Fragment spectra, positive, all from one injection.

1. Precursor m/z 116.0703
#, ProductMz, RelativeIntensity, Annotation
1, 98.071, 215, 
2, 88.075, 123, C4H10NO+ (CO lost)
3, 72.938, 133, 
4, 70.065, 999, C4H8N+ pyrrolinium (proline/pyrrolidine immonium)
5, 55.934, 60, 
6, 45.033, 51, C2H5O+ (C3H5NO lost)
7, 43.031, 122, 
Best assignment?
Likely Proline, O=C(O)C1CCCN1 (C5H9NO2, [M+H]+). Likely class: Carboxylic acids and derivatives. (p = 0.89).
Possible structures for C5H9NO2 [M+H]+ (probability): Proline, O=C(O)C1CCCN1 (89%) | not listed (11%)

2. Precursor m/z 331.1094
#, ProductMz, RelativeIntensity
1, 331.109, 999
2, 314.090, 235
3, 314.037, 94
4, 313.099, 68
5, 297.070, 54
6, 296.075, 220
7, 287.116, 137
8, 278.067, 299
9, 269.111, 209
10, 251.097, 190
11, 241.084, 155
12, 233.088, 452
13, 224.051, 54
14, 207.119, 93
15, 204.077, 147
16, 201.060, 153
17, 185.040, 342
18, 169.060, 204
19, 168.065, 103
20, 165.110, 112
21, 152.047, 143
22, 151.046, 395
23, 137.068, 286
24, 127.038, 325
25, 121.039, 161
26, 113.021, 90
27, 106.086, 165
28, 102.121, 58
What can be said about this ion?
Neutral losses: H2O to 313.099, H2O + NH3 to 296.075, C6H10O5 to 169.060, C6H12O6 to 151.046. Fragments with one fitting formula: 106.086 C4H12NO2+. No formula scored well. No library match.

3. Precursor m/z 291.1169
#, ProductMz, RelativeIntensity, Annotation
1, 291.118, 100, precursor
2, 273.110, 99, C11H17N2O6+ (H2O lost)
3, 238.067, 230, 
4, 226.068, 135, 
5, 225.085, 205, 
6, 220.059, 99, C11H10NO4+ (H9NO3 lost)
7, 209.091, 125, C10H13N2O3+ (CH6O4 lost)
8, 208.060, 634, C10H10NO4+ (CH9NO3 lost)
9, 194.080, 98, C10H12NO3+ (CH7NO4 lost)
10, 192.064, 190, C10H10NO3+ (CH9NO4 lost)
11, 181.099, 132, C9H13N2O2+
12, 180.062, 108, 
13, 179.080, 112, C9H11N2O2+
14, 164.068, 96, 
15, 162.072, 104, 
16, 147.075, 155, C5H11N2O3+
17, 144.065, 142, C6H10NO3+
18, 142.047, 98, 
19, 136.076, 112, C8H10NO+
20, 130.048, 999, C5H8NO3+
21, 127.038, 188, C6H7O3+
22, 114.054, 224, C5H8NO2+
23, 109.026, 100, 
24, 100.036, 119, 
25, 97.027, 410, C5H5O2+
26, 84.044, 336, C4H6NO+
27, 81.032, 107, C5H5O+
28, 69.035, 100, C4H5O+
What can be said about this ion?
Ion C11H19N2O7+, likely [M+H]+ of C11H18N2O7; structure open. Likely class: Carboxylic acids and derivatives. (p = 0.71).
Possible structures (probability): Chrysopine, NC(=O)CCC1NCC2(OCC(O)C(O)C2O)OC1=O as [M+H]+ (25%) | NC(=O)CCC(NCC(=O)C(O)C(O)C(O)CO)C(=O)O as [M+H-H2O]+ (21%) | not listed (54%)

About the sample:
Organism: Homo sapiens
MS platform: 6545 Q-TOF LC/MS
Title: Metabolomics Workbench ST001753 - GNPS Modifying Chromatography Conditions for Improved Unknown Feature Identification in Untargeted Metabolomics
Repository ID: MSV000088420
